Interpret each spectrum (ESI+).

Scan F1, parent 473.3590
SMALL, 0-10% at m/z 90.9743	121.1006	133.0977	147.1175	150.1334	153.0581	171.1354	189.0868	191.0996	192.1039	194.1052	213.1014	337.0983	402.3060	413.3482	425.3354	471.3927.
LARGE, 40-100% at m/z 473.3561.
Tentative composition C28H50NaO4+. Another ion of the same compound would help confirm this. RT = 10.4 min

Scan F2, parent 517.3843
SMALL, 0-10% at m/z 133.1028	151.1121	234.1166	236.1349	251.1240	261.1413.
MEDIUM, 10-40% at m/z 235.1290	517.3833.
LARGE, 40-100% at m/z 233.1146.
C30H54NaO5+; most likely C30H54O5 as [M+Na]+. No structure assigned. RT = 10.4 min.
Peak assignments: 233.1146: C12H18NaO3+; 235.1290: C12H20NaO3+; 251.1240: C12H20NaO4+; 517.3833: C30H54NaO5+ precursor

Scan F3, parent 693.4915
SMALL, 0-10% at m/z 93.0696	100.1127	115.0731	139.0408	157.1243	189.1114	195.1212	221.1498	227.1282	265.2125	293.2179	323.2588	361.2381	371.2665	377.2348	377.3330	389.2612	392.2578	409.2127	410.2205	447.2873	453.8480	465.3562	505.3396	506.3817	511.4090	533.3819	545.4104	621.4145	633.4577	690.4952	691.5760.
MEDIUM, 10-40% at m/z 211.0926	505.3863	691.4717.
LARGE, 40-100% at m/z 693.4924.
Small ions: 93.0696 C7H9+. RT = 10.2 min

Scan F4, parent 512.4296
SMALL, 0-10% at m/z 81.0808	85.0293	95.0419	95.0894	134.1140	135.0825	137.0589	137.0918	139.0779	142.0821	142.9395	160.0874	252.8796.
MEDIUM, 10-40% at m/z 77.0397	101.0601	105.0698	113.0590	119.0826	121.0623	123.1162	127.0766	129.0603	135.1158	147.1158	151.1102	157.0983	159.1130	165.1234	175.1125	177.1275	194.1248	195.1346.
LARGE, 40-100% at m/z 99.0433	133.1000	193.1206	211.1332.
C30H58NO5+; most likely C30H54O5 as [M+NH4]+. No structure assigned. RT = 10.4 min.
Peak assignments: 99.0433: C5H7O2+; 101.0601: C5H9O2+; 105.0698: C8H9+; 113.0590: C6H9O2+; 123.1162: C9H15+; 133.1000: C10H13+; 135.1158: C10H15+; 137.0589: C8H9O2+; 147.1158: C11H15+; 177.1275: C12H17O+; 211.1332: C12H19O3+

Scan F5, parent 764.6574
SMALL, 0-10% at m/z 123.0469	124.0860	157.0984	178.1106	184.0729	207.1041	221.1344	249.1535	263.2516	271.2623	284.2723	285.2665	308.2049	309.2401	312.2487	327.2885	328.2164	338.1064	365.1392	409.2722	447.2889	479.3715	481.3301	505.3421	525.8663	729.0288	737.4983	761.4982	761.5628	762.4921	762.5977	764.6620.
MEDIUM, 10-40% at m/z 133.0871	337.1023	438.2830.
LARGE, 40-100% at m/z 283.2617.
Tentative composition C43H90NO9+. A better scan would help confirm this. RT = 10.2 min.
Structure candidates for C43H86O9 [M+NH4]+, most likely first: CCCCCCCCCCCCCCCC(=O)OCCOCCOCCOCCOCCOCCOCCOCCCCCCCCCCCCC (34%); other (66%)
Peak assignments: 271.2623: C17H35O2+; 283.2617: C18H35O2+; 309.2401: C19H33O3+; 327.2885: C20H39O3+; 764.6620: C43H90NO9+ precursor

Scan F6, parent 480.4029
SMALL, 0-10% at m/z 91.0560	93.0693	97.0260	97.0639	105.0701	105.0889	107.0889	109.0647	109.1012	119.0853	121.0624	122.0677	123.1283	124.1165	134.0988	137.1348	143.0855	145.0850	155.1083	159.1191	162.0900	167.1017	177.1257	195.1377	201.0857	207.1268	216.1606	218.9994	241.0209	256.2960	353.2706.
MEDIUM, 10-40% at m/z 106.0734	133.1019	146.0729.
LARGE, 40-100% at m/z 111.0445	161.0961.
Tentative composition C29H54NO4+. RT = 10.6 min.
Peak assignments: 93.0693: C7H9+; 97.0639: C6H9O+; 105.0701: C8H9+; 109.0647: C7H9O+; 109.1012: C8H13+; 111.0445: C6H7O2+; 119.0853: C9H11+; 143.0855: C11H11+; 145.0850: C7H13O3+; 146.0729: C10H10O+•; 161.0961: C11H13O+; 162.0900: C10H12NO+; 195.1377: C12H19O2+

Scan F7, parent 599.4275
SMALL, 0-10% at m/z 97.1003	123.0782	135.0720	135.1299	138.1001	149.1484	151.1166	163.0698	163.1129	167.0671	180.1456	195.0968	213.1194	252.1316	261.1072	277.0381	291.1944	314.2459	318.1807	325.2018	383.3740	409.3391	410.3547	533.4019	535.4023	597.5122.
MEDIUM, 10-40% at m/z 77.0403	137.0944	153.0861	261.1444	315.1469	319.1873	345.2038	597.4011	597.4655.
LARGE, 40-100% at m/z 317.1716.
Tentative composition C35H60NaO6+. A better scan would help confirm this. RT = 10.3 min.
Peak assignments: 97.1003: C7H13+; 123.0782: C6H12NaO+; 167.0671: C7H12NaO3+; 261.1444: C14H22NaO3+; 291.1944: C18H27O3+; 317.1716: C17H26NaO4+; 319.1873: C17H28NaO4+

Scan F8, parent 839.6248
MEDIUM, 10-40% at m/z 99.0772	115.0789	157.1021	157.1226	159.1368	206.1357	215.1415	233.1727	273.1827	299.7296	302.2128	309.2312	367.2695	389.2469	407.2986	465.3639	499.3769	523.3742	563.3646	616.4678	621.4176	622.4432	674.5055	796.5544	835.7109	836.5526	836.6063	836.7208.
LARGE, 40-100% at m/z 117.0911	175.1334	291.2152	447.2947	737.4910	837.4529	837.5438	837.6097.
Small ions: 157.1226 C9H17O2+, 117.0911 C6H13O2+. RT = 10.3 min

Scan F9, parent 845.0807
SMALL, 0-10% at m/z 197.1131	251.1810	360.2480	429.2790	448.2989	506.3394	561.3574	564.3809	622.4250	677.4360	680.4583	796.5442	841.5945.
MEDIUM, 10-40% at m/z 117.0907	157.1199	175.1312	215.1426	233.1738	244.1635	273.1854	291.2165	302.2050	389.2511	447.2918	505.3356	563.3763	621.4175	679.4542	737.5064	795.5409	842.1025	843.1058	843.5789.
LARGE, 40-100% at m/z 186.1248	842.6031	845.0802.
Small ions: 117.0907 C6H13O2+. RT = 10.4 min

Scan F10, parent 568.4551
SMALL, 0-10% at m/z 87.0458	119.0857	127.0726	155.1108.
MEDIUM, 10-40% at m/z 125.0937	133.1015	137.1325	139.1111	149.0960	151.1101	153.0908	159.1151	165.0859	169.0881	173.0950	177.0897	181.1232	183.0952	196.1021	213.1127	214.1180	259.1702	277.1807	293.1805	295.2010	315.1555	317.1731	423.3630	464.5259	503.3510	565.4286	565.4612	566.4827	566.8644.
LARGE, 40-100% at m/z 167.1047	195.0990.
Tentative composition C33H62NO6+. A better scan would help confirm this. Much of the strong signal is not assigned to this ion. RT = 10.2 min

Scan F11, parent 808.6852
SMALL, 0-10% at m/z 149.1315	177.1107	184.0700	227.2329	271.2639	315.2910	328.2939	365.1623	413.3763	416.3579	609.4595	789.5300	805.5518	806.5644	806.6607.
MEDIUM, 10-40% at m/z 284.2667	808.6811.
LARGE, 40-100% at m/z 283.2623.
Tentatively CCCCCCCCCCCCCCCC(=O)OCCOCCOCCOCCOCCOCCOCCOCCOCCCCCCCCCCCCC or a related isomer (C45H90O10, [M+NH4]+). A better scan would help confirm this. RT = 10.4 min.
Structure candidates for C45H90O10 [M+NH4]+, most likely first: CCCCCCCCCCCCCCCC(=O)OCCOCCOCCOCCOCCOCCOCCOCCOCCCCCCCCCCCCC (70%); other (30%)
Peak assignments: 283.2623: C18H35O2+; 808.6811: C45H94NO10+ precursor

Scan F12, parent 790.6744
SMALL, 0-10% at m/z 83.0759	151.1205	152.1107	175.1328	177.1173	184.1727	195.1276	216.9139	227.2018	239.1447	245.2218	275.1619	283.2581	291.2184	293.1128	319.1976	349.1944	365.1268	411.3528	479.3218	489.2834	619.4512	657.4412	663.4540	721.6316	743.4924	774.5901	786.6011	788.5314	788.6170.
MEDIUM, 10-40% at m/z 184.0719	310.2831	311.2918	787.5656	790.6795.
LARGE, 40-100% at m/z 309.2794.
Tentative composition C45H92NO9+. A better scan would help confirm this. RT = 10.5 min.
Peak assignments: 175.1328: C9H19O3+; 184.0719: C9H12O4+•; 275.1619: C17H23O3+; 309.2794: C20H37O2+; 479.3218: C24H47O9+; 790.6795: C45H92NO9+ precursor

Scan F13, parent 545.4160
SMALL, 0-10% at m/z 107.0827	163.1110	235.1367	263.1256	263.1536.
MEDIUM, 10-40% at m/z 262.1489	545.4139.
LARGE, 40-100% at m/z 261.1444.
Tentative composition C32H58NaO5+. A better scan would help confirm this. RT = 10.5 min.
Peak assignments: 261.1444: C14H22NaO3+; 545.4139: C32H58NaO5+ precursor

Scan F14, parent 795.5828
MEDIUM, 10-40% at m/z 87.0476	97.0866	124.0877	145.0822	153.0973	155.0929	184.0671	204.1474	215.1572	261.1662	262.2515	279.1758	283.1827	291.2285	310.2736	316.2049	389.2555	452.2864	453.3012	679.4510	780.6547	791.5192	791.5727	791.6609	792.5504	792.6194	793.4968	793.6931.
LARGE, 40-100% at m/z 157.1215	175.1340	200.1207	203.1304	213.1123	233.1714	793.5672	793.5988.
Tentative composition C41H84N2O10P+. RT = 10.2 min

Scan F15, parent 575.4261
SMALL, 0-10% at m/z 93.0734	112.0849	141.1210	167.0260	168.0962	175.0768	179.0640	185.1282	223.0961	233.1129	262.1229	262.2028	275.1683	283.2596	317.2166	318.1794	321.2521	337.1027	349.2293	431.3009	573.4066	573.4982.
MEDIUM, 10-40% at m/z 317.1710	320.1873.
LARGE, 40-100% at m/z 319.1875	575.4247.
Tentative composition C33H60NaO6+. RT = 10.4 min.
Peak assignments: 317.1710: C17H26NaO4+; 319.1875: C17H28NaO4+; 575.4247: C33H60NaO6+ precursor

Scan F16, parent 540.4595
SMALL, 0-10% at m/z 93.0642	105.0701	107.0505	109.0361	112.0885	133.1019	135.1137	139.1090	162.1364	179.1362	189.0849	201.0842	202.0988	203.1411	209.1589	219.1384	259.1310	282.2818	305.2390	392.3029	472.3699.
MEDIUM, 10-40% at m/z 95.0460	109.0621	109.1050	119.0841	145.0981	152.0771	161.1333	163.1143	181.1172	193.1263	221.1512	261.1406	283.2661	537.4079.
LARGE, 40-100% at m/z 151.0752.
Tentative composition C32H62NO5+. Much of the strong signal is not assigned to this ion. RT = 10.5 min

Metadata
Organism or sample type: Homo sapiens
MS platform: maXis
Study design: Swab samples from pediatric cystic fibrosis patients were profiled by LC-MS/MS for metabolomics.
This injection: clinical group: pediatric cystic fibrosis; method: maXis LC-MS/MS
Title: Pediatric CF samples
Keywords: Cystic fibrosis, pediatric
MassIVE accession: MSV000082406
